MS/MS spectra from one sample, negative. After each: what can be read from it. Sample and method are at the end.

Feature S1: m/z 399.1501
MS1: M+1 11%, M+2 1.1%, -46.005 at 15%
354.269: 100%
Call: Best ion formula, uncertain: C15H27O12-. This ion alone may not settle the call. Some main peaks are unassigned, so the spectrum may be mixed. Retention time: 27.9 min. CE 35.

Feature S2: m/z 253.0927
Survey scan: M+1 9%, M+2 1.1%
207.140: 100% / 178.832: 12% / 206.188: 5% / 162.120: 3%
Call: Best ion formula, uncertain: C9H17O8-. Some main peaks are unassigned, so the spectrum may be mixed. Retention time: 27.2 min. CE 35.

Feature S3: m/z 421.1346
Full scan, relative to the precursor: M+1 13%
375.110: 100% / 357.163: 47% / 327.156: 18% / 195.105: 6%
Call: Best ion formula, uncertain: C17H25O12-. This scan alone may not settle the call. Some main peaks are unassigned, so the spectrum may be mixed. Retention time: 26.8 min. CE 35.

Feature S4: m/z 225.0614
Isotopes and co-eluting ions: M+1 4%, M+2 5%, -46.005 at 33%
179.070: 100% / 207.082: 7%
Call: Best ion formula, uncertain: C7H13O8-. Some main peaks are unassigned, so the spectrum may be mixed. Retention time: 26.9 min. CE 35.

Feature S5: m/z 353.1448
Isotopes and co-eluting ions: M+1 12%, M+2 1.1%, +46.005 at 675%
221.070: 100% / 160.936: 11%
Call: Best ion formula, uncertain: C14H25O10-. This scan alone may not settle the call. Some main peaks are unassigned, so the spectrum may be mixed. Retention time: 27.9 min. CE 35.

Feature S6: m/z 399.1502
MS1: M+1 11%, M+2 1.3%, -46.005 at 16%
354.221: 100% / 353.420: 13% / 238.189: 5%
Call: Best ion formula, uncertain: C15H27O12-. This scan alone may not settle the call. Some main peaks are unassigned, so the spectrum may be mixed. Retention time: 27.5 min. CE 35.

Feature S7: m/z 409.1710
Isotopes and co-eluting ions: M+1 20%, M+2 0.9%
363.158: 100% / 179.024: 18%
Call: The ion is C17H29O11-. This scan alone may not settle the call. Some main peaks are unassigned, so the spectrum may be mixed. Retention time: 26.9 min. CE 35.

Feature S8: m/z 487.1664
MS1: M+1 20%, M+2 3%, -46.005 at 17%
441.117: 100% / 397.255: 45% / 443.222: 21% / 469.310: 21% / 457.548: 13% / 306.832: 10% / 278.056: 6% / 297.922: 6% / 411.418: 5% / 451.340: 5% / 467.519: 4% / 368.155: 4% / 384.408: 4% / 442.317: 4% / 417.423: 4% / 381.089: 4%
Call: Best ion formula, uncertain: C18H31O15-. This scan alone may not settle the call. Some main peaks are unassigned, so the spectrum may be mixed. Retention time: 27.7 min. CE 35.

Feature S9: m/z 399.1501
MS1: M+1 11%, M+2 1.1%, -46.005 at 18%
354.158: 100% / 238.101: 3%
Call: Best ion formula, uncertain: C15H27O12-. This scan alone may not settle the call. Some main peaks are unassigned, so the spectrum may be mixed. Retention time: 27.6 min. CE 35.

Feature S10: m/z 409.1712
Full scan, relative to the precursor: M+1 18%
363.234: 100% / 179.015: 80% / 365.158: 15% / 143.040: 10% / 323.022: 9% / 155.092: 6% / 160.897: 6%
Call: The ion is C17H29O11-. This scan alone may not settle the call. Some main peaks are unassigned, so the spectrum may be mixed. Retention time: 27.3 min. CE 35.

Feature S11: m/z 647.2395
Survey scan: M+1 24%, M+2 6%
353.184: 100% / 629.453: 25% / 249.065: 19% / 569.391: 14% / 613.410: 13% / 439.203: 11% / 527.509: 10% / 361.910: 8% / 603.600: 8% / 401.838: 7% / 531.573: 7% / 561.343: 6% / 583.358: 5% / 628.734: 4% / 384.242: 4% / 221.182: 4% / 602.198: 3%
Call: Formula candidates: C38H35N2O8- 0.13. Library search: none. Retention time: 27.6 min. CE 35.

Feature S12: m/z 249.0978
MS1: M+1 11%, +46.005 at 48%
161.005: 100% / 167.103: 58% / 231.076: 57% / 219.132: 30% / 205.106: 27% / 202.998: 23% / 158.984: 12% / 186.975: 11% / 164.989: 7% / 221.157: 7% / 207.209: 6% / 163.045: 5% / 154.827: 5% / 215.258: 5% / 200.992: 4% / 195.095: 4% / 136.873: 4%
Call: Best ion formula, uncertain: C10H17O7-. This ion alone may not settle the call. Some main peaks are unassigned, so the spectrum may be mixed. Retention time: 27.4 min. CE 35.

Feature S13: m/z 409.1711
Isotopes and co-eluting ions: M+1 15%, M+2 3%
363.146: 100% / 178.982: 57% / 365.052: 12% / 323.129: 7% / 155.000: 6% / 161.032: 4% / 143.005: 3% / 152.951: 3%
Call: The ion is C17H29O11-. This scan alone may not settle the call. Some main peaks are unassigned, so the spectrum may be mixed. Retention time: 27.4 min. CE 35.

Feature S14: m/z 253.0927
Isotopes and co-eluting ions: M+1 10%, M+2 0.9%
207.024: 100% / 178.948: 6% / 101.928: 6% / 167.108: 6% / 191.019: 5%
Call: Best ion formula, uncertain: C9H17O8-. Some main peaks are unassigned, so the spectrum may be mixed. Retention time: 27.2 min. CE 35.

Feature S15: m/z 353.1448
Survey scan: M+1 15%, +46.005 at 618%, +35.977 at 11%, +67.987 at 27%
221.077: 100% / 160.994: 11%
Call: Best ion formula, uncertain: C14H25O10-. This scan alone may not settle the call. Some main peaks are unassigned, so the spectrum may be mixed. Retention time: 27.5 min. CE 35.

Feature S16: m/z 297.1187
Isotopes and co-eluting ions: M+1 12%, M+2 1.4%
251.113: 100% (C10H19O7- (CH2O2 lost)) / 179.032: 32% / 253.096: 20% / 279.173: 16% / 223.069: 11% / 88.912: 8% / 231.028: 7% / 150.117: 4% / 182.171: 4% / 97.109: 3%
Call: Best ion formula, uncertain: C11H21O9-. Estimated probability 0.68. Retention time: 27.5 min. CE 35.

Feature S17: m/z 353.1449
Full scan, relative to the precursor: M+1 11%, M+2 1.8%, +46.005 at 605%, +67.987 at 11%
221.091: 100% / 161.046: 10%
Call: Best ion formula, uncertain: C14H25O10-. This scan alone may not settle the call. Some main peaks are unassigned, so the spectrum may be mixed. Retention time: 27.6 min. CE 35.

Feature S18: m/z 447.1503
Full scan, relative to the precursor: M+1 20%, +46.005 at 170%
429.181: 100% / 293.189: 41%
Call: Best ion formula, uncertain: C19H27O12-. This ion alone may not settle the call. Some main peaks are unassigned, so the spectrum may be mixed. Retention time: 27.9 min. CE 35.

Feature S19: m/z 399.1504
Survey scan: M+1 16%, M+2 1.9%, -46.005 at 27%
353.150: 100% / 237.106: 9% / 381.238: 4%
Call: Best ion formula, uncertain: C15H27O12-. Retention time: 27.4 min. CE 35.

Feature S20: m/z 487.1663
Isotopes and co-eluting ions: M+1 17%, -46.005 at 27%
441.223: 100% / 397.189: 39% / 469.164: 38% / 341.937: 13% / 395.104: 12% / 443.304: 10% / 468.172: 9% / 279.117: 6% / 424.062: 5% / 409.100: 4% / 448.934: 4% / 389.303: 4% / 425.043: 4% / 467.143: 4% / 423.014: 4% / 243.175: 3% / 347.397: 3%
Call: Best ion formula, uncertain: C18H31O15-. This scan alone may not settle the call. Some main peaks are unassigned, so the spectrum may be mixed. Retention time: 27.6 min. CE 35.

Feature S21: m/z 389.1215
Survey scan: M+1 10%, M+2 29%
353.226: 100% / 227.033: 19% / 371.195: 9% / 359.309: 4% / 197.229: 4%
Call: Best ion formula, uncertain: C13H26O11P-. Some main peaks are unassigned, so the spectrum may be mixed. Retention time: 27.9 min. CE 35.

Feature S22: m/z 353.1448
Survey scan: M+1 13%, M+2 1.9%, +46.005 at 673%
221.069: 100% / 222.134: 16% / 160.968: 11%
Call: Best ion formula, uncertain: C14H25O10-. This scan alone may not settle the call. Retention time: 27.7 min. CE 35.

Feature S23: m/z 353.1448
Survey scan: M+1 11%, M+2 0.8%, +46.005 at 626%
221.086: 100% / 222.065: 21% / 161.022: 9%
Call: Best ion formula, uncertain: C14H25O10-. This scan alone may not settle the call. Retention time: 27.8 min. CE 35.

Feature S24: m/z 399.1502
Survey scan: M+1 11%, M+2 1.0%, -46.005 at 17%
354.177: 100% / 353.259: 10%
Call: Best ion formula, uncertain: C15H27O12-. This scan alone may not settle the call. Some main peaks are unassigned, so the spectrum may be mixed. Retention time: 27.6 min. CE 35.

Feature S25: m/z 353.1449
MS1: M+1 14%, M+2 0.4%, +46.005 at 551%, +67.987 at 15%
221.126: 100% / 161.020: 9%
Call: Best ion formula, uncertain: C14H25O10-. This scan alone may not settle the call. Retention time: 27.6 min. CE 35.

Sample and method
Listed for the study as a whole: Petroselinum crispum, blank sample
Instrument: LTQ-FT (Thermo Fisher Scientific)
Sample metadata: tissue: shoot; cultivar: Paramount; organism: Petroselinum crispum; treatment: cultivation shelf grown
Title: LC-MS analysis of parsley
